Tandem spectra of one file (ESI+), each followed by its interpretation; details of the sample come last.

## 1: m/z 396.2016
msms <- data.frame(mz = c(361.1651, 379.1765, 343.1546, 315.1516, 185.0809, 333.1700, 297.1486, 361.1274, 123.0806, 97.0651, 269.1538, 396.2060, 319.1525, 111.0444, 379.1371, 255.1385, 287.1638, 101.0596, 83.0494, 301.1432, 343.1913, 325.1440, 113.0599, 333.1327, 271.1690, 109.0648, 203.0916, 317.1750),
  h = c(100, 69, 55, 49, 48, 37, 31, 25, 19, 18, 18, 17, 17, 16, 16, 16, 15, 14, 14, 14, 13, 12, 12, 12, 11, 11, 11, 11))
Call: Likely formula C20H26O7 ([M+NH4]+, ion C20H30NO7+). (p = 0.89). Retention time: 6.1 min.
Peak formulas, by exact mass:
396.2060 C20H30NO7+ precursor
379.1765 C20H27O7+ loss of NH3
361.1651 C20H25O6+ loss of H2O + NH3
343.1546 C20H23O5+ loss of 2 H2O + NH3
333.1700 C19H25O5+ loss of CH5NO2
333.1327 C18H21O6+ loss of C2H9NO
325.1440 C20H21O4+ loss of H9NO3
317.1750 C19H25O4+ loss of CH5NO3
301.1432 C18H21O4+ loss of C2H9NO3
297.1486 C19H21O3+ loss of CH9NO4
287.1638 C18H23O3+
271.1690 C18H23O2+
269.1538 C18H21O2+
255.1385 C17H19O2+
203.0916 C9H15O5+
185.0809 C9H13O4+
123.0806 C8H11O+
113.0599 C6H9O2+
111.0444 C6H7O2+
109.0648 C7H9O+
101.0596 C5H9O2+
97.0651 C6H9O+
83.0494 C5H7O+

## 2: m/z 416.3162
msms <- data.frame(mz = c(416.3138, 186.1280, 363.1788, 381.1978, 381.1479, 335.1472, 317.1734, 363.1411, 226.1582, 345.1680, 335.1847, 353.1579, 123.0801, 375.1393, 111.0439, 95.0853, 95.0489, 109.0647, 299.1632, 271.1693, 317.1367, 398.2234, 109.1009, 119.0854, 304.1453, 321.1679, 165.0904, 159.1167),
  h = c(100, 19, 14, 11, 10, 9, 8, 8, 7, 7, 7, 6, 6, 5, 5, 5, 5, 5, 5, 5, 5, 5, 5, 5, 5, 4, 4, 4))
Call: Fragments with one fitting formula: 159.1167 C12H15+, 123.0801 C8H11O+, 119.0854 C9H11+, 111.0439 C6H7O2+, 109.1009 C8H13+, 109.0647 C7H9O+, 95.0853 C7H11+, 95.0489 C6H7O+. Retention time: 6.2 min.

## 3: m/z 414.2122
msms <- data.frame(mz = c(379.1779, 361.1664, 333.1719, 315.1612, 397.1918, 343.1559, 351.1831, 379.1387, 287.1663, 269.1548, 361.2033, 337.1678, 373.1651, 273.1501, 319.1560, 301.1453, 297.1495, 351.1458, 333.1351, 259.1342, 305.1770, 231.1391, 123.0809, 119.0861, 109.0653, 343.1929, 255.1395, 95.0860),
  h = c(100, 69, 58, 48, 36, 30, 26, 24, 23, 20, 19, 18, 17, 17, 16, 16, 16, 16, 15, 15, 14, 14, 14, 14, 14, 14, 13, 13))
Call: Tentative composition C20H32NO8+. This ion alone may not settle the call. Retention time: 6.1 min.

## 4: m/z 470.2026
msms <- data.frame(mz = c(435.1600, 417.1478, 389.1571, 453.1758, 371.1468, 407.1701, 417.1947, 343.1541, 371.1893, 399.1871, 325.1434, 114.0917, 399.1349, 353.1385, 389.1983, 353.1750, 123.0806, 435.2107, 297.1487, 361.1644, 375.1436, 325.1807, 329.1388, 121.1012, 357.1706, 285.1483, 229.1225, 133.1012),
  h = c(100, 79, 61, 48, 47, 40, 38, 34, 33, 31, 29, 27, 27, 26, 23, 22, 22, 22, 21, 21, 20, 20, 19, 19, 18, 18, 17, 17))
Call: Composition C22H32NO10+; not identified further. (p = 1.00). Retention time: 5.4 min.
Peak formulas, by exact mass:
453.1758 C22H29O10+ loss of NH3
407.1701 C21H27O8+ loss of CH5NO2
375.1436 C20H23O7+ loss of C2H9NO3
361.1644 C20H25O6+
357.1706 C21H25O5+
353.1385 C21H21O5+
343.1541 C20H23O5+
329.1388 C19H21O5+
325.1807 C21H25O3+
325.1434 C20H21O4+
297.1487 C19H21O3+
285.1483 C18H21O3+
229.1225 C15H17O2+
133.1012 C10H13+
123.0806 C8H11O+
121.1012 C9H13+

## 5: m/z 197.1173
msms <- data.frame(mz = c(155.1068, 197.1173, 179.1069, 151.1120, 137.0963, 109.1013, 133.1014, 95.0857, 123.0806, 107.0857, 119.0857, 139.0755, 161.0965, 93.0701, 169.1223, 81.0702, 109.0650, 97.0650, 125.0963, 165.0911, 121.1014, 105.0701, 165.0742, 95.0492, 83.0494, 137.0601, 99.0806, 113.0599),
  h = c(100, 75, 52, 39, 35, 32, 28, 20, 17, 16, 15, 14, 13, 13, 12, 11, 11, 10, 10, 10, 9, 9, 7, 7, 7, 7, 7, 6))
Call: [M+H]+ of C11H16O3; best candidate, uncertain: Loliolide, CC1(C)CC(O)CC2(C)OC(=O)C=C12. (p = 0.54). Retention time: 5.3 min.
Peak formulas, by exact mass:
197.1173 C11H17O3+ precursor
179.1069 C11H15O2+ loss of H2O
169.1223 C10H17O2+ loss of CO
165.0911 C10H13O2+ loss of CH4O
161.0965 C11H13O+ loss of 2 H2O
155.1068 C9H15O2+ loss of C2H2O
151.1120 C10H15O+ loss of CH2O2
139.0755 C8H11O2+ loss of C3H6O
137.0963 C9H13O+ loss of C2H4O2
137.0601 C8H9O2+ loss of C3H8O
133.1014 C10H13+ loss of CH2O2 + H2O
125.0963 C8H13O+ loss of C3H4O2
123.0806 C8H11O+ loss of C3H6O2
121.1014 C9H13+ loss of C2H4O3
119.0857 C9H11+ loss of C2H6O3
113.0599 C6H9O2+ loss of C5H8O
109.1013 C8H13+ loss of C3H4O3
109.0650 C7H9O+ loss of C4H8O2
107.0857 C8H11+ loss of C3H6O3
105.0701 C8H9+ loss of C3H8O3
99.0806 C6H11O+ loss of C5H6O2
97.0650 C6H9O+
95.0857 C7H11+
95.0492 C6H7O+
93.0701 C7H9+
83.0494 C5H7O+
81.0702 C6H9+
Structure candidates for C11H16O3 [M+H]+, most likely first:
Loliolide, CC1(C)CC(O)CC2(C)OC(=O)C=C12 0.54
2-acetyl-4,4,6-trimethylcyclohexane-1,3-dione, CC(=O)C1C(=O)C(C)CC(C)(C)C1=O 0.03
not listed 0.43

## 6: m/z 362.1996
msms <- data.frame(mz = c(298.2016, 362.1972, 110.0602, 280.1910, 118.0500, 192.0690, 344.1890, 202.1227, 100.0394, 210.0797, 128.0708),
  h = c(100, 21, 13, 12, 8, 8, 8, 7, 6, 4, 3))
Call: Tentative formulas, best first: C17H32NO5S+ (94% of fragment height). The first would be C17H31NO5S as [M+H]+. Assuming C17H32NO5S+: fragment formulas: 344.1890 C17H30NO4S+, 298.2016 C16H28NO4+, 280.1910 C16H26NO3+, 210.0797 C7H16NO4S+, 192.0690 C7H14NO3S+, 118.0500 C4H8NO3+, 110.0602 C6H8NO+, 100.0394 C4H6NO2+. Retention time: 6.1 min.

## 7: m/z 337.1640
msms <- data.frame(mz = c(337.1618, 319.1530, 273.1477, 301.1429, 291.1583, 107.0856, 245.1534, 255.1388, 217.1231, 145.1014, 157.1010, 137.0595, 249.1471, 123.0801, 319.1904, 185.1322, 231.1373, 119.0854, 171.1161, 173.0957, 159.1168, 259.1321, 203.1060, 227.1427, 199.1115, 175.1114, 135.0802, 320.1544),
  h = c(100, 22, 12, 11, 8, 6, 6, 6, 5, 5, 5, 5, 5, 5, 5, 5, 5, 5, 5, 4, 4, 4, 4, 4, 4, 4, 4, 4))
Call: Neutral losses: H2O to 319.1530, 2 H2O to 301.1429, CH2O2 to 291.1583, CH2O2 + H2O to 273.1477. Fragments with one fitting formula: 159.1168 C12H15+, 157.1010 C12H13+, 145.1014 C11H13+, 135.0802 C9H11O+, 123.0801 C8H11O+, 119.0854 C9H11+, 107.0856 C8H11+. Retention time: 6.0 min.

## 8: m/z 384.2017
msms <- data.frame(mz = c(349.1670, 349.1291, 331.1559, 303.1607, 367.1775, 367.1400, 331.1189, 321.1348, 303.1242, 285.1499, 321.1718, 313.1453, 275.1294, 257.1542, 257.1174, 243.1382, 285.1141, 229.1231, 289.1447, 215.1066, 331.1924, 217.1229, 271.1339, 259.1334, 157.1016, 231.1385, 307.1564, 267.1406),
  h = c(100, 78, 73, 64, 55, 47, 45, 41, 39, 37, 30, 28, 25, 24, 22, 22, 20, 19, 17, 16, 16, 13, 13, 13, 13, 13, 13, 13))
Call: Likely formula C19H26O7 ([M+NH4]+, ion C19H30NO7+). Retention time: 5.4 min.

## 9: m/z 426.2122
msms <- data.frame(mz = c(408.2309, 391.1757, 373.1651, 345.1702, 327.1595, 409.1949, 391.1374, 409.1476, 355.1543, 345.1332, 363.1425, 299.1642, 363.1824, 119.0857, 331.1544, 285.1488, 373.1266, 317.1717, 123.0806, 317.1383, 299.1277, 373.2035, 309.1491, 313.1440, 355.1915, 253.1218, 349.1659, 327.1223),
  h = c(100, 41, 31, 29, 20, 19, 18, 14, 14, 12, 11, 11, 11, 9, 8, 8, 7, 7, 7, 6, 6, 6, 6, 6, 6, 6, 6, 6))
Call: Likely formula C21H28O8 ([M+NH4]+, ion C21H32NO8+). Retention time: 5.6 min.

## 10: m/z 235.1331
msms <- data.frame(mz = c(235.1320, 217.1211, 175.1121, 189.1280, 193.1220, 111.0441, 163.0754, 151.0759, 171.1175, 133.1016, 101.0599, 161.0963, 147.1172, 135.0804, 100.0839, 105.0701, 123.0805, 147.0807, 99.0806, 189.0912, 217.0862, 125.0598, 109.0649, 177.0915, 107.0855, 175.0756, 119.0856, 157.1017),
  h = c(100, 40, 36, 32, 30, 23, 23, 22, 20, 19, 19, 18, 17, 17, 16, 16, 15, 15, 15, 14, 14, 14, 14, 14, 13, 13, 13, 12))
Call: Composition C14H19O3+; not identified further. (p = 1.00). Retention time: 5.5 min.
Peak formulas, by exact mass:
235.1320 C14H19O3+ precursor
193.1220 C12H17O2+ loss of C2H2O
189.1280 C13H17O+ loss of CH2O2
189.0912 C12H13O2+ loss of C2H6O
177.0915 C11H13O2+ loss of C3H6O
175.1121 C12H15O+ loss of C2H4O2
175.0756 C11H11O2+ loss of C3H8O
171.1175 C13H15+ loss of CH2O2 + H2O
163.0754 C10H11O2+ loss of C4H8O
161.0963 C11H13O+ loss of C3H6O2
157.1017 C12H13+ loss of C2H6O3
151.0759 C9H11O2+ loss of C5H8O
147.1172 C11H15+ loss of C3H4O3
147.0807 C10H11O+ loss of C4H8O2
135.0804 C9H11O+
133.1016 C10H13+
125.0598 C7H9O2+
123.0805 C8H11O+
119.0856 C9H11+
111.0441 C6H7O2+
109.0649 C7H9O+
107.0855 C8H11+
105.0701 C8H9+
101.0599 C5H9O2+
99.0806 C6H11O+

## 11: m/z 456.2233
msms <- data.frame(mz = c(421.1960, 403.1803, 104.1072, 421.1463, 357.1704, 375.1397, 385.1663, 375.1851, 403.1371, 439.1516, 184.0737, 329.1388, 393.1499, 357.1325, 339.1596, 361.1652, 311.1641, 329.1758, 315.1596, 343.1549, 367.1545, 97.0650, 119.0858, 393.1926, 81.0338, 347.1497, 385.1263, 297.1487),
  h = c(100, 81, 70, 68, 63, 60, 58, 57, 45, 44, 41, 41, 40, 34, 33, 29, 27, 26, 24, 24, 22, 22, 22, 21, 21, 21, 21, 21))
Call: Fragments with one fitting formula: 119.0858 C9H11+, 104.1072 C5H14NO+, 97.0650 C6H9O+, 81.0338 C5H5O+. Commonly read as 104.1072 (choline), though other structures fit. Retention time: 5.4 min.

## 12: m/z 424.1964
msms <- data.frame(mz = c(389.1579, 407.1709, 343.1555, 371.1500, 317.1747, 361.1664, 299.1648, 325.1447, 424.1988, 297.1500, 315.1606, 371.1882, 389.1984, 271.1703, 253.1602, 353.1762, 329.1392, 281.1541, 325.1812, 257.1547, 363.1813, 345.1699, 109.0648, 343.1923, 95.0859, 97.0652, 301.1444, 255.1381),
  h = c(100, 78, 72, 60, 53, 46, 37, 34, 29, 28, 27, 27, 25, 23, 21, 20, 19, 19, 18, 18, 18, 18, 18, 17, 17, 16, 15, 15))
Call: Likely formula C21H26O8 ([M+NH4]+, ion C21H30NO8+). (p = 0.91). Retention time: 5.5 min.
Peak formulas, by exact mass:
424.1988 C21H30NO8+ precursor
407.1709 C21H27O8+ loss of NH3
371.1500 C21H23O6+ loss of 2 H2O + NH3
363.1813 C20H27O6+ loss of CH3NO2
345.1699 C20H25O5+ loss of CH5NO3
329.1392 C19H21O5+ loss of C2H9NO3
325.1447 C20H21O4+ loss of CH9NO4
317.1747 C19H25O4+
301.1444 C18H21O4+
299.1648 C19H23O3+
281.1541 C19H21O2+
271.1703 C18H23O2+
257.1547 C17H21O2+
255.1381 C17H19O2+
109.0648 C7H9O+
97.0652 C6H9O+
95.0859 C7H11+

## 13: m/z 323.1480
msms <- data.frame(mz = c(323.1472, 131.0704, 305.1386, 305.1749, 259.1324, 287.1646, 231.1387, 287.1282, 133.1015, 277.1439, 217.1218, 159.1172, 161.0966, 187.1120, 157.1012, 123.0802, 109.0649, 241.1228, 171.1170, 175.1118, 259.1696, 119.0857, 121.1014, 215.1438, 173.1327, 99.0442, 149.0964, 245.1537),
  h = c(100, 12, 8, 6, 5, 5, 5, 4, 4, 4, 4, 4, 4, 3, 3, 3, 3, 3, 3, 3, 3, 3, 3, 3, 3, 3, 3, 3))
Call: Neutral losses: H2O to 305.1386, 2 H2O to 287.1282, CH2O2 + H2O to 259.1324. Fragments with one fitting formula: 173.1327 C13H17+, 171.1170 C13H15+, 159.1172 C12H15+, 157.1012 C12H13+, 149.0964 C10H13O+, 133.1015 C10H13+, 131.0704 C6H11O3+, 123.0802 C8H11O+, 121.1014 C9H13+, 119.0857 C9H11+, 109.0649 C7H9O+, 99.0442 C5H7O2+. Retention time: 5.6 min.

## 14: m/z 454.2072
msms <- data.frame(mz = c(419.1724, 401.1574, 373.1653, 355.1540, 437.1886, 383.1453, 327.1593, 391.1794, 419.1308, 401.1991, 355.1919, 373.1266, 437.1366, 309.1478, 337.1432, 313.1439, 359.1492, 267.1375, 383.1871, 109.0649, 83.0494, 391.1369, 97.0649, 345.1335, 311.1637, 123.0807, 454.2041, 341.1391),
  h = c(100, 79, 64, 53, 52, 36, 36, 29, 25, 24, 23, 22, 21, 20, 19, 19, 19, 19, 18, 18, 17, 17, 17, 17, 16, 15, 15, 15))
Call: Tentative composition C22H32NO9+. This spectrum alone may not be enough to confirm it. Retention time: 5.3 min.

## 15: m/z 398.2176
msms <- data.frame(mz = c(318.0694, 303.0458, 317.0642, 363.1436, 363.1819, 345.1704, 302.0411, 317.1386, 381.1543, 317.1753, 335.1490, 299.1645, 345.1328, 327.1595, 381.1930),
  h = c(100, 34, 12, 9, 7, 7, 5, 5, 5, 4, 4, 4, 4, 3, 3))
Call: Likely calcium adduct ion: CaC17H37NO5Na+. (p = 0.63). Retention time: 5.9 min.

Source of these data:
Source given for the study: environmental samples
Mass spectrometer: Q Exactive
Setting: pier surface seawater
Extract: solid phase extraction (PPL)
Material: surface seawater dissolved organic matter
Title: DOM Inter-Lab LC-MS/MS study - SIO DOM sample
